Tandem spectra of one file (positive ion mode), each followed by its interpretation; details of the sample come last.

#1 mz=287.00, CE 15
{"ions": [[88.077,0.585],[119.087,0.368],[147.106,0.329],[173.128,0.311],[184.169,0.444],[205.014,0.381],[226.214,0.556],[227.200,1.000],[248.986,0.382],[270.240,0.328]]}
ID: No annotation. Observed at 120 s.

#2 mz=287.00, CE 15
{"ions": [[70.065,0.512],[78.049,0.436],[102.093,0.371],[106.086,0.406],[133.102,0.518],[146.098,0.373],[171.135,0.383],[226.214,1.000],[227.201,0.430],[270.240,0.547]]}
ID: Fragments with one fitting formula: 70.065 C4H8N+. Commonly read as 70.065 (proline immonium), though other structures fit. Observed at 147 s.

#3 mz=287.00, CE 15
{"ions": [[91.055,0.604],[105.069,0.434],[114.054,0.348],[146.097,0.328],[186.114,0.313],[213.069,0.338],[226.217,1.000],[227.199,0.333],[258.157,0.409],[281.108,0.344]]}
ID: Unknown. Observed at 175 s.

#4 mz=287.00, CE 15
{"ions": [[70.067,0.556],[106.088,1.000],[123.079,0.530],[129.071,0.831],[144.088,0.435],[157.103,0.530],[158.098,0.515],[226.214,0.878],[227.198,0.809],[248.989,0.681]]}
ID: Unknown. Observed at 129 s.

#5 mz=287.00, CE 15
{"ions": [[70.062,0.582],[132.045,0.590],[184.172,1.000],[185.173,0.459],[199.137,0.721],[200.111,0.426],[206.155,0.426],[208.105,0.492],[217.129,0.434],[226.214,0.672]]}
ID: Unassigned. Observed at 194 s.

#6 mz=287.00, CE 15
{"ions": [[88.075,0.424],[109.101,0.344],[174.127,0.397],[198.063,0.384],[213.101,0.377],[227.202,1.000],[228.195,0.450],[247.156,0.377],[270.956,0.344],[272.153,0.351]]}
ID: Unassigned. Observed at 162 s.

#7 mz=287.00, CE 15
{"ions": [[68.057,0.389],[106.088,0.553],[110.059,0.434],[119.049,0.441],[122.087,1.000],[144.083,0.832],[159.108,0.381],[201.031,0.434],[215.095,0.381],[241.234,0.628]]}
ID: Unassigned. Observed at 168 s.

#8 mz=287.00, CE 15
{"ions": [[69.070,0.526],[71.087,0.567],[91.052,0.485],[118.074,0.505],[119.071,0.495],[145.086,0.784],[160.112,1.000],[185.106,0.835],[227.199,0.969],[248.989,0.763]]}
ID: Fragments with one fitting formula: 69.070 C5H9+. Observed at 179 s.

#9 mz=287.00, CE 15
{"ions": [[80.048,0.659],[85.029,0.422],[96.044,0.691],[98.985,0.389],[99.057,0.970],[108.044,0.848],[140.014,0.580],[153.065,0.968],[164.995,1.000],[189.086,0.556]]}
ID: Fragments with one fitting formula: 85.029 C4H5O2+. Observed at 225 s.

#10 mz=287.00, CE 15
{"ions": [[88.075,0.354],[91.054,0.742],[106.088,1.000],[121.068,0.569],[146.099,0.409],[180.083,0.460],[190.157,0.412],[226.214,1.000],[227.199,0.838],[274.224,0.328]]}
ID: No annotation. Observed at 137 s.

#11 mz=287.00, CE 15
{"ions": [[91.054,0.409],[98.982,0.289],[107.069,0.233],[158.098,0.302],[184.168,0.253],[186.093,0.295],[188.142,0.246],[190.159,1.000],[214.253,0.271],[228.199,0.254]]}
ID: Unknown. Observed at 210 s.

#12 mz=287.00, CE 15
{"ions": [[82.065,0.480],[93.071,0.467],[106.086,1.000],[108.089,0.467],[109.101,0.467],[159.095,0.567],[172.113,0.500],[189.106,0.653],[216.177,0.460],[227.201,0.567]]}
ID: Fragments with one fitting formula: 82.065 C5H8N+. Observed at 200 s.

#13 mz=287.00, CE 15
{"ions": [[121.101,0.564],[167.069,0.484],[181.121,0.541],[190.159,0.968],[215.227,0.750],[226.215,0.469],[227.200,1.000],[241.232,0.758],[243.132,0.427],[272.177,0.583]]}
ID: No annotation. Observed at 202 s.

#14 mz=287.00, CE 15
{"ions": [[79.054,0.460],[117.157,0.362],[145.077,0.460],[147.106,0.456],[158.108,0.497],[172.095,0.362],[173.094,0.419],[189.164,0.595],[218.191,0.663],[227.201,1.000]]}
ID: Fragments with one fitting formula: 79.054 C6H7+. Observed at 131 s.

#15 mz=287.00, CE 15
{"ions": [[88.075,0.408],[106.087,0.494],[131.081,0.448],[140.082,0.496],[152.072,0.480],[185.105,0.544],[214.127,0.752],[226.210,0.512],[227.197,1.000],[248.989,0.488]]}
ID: Unassigned. Observed at 189 s.

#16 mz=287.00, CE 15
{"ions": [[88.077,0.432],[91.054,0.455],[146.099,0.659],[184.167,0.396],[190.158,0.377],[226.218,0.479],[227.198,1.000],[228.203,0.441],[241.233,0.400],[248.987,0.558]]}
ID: Unassigned. Observed at 126 s.

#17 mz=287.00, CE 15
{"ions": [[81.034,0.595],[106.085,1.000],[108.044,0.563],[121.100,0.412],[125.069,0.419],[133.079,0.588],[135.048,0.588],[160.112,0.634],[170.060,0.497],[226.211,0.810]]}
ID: Fragments with one fitting formula: 81.034 C5H5O+. Observed at 221 s.

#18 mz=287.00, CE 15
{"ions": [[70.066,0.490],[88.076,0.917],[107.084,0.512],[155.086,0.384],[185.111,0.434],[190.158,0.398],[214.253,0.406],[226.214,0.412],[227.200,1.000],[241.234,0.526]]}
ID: Unassigned. Observed at 145 s.

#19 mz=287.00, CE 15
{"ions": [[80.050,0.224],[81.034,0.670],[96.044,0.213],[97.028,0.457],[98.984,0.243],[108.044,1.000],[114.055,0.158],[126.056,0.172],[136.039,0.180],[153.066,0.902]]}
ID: Fragments with one fitting formula: 81.034 C5H5O+, 80.050 C5H6N+. Observed at 227 s.

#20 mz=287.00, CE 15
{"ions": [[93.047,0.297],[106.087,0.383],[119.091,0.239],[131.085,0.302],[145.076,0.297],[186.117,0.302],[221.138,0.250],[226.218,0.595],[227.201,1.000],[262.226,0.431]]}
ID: Unassigned. Observed at 133 s.

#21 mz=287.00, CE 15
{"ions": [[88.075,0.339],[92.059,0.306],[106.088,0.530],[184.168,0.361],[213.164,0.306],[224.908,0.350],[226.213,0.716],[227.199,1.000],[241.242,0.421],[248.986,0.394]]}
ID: Unknown. Observed at 143 s.

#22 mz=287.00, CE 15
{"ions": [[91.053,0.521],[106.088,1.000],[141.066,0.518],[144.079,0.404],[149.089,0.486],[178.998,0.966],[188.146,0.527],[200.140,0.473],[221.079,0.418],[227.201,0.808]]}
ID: No confident match or formula. Observed at 171 s.

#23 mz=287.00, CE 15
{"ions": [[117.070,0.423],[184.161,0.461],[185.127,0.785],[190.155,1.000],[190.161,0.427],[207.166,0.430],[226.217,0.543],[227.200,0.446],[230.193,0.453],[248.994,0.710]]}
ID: Unassigned. Observed at 192 s.

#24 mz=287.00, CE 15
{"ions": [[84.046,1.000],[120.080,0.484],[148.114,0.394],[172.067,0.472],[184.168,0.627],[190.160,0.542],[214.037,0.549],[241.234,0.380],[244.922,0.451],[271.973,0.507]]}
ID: Not annotated. Observed at 208 s.

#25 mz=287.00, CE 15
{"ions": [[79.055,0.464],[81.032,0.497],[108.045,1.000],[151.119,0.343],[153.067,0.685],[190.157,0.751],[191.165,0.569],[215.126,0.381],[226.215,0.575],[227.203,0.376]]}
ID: Fragments with one fitting formula: 79.055 C6H7+. Observed at 213 s.

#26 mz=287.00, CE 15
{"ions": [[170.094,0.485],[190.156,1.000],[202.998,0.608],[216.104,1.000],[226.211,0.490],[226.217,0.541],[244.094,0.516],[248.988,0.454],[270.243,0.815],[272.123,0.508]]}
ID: Not annotated. Observed at 177 s.

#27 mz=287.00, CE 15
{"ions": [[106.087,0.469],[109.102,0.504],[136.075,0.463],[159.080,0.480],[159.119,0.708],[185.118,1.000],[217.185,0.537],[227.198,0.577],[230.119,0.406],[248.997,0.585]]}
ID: No annotation. Observed at 156 s.

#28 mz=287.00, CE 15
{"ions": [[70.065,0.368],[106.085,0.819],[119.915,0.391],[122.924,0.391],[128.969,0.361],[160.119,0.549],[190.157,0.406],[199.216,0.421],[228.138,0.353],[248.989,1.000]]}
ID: Fragments with one fitting formula: 70.065 C4H8N+. Commonly read as 70.065 (proline immonium), though other structures fit. Observed at 164 s.

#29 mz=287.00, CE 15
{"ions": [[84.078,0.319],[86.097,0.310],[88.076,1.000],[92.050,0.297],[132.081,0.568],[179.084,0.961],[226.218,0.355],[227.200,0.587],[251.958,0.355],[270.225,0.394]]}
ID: Fragments with one fitting formula: 86.097 C5H12N+. Commonly read as 86.097 (leucine or isoleucine immonium), though other structures fit. Observed at 166 s.

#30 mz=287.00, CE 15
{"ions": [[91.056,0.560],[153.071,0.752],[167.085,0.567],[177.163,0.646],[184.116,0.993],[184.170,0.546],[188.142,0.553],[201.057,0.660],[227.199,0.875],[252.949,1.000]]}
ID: Unassigned. Observed at 124 s.

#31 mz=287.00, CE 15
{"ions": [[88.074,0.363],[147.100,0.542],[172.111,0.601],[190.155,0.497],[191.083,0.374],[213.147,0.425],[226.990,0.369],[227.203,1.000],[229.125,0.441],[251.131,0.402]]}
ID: Unassigned. Observed at 158 s.

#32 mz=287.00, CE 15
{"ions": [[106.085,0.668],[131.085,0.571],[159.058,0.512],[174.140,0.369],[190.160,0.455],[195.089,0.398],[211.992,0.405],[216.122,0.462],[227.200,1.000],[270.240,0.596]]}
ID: No annotation. Observed at 152 s.

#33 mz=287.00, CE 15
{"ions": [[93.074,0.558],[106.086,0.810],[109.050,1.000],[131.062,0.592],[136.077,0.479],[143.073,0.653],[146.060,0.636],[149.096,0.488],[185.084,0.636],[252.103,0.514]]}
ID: No confident match or formula. Observed at 217 s.

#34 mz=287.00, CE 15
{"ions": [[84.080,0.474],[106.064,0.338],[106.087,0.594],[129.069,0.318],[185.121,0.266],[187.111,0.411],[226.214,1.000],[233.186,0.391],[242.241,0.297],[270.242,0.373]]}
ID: Fragments with one fitting formula: 84.080 C5H10N+. Commonly read as 84.080 (lysine or pipecolate immonium), though other structures fit. Observed at 187 s.

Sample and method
Acquired on: Waters SYNAPT G2-S
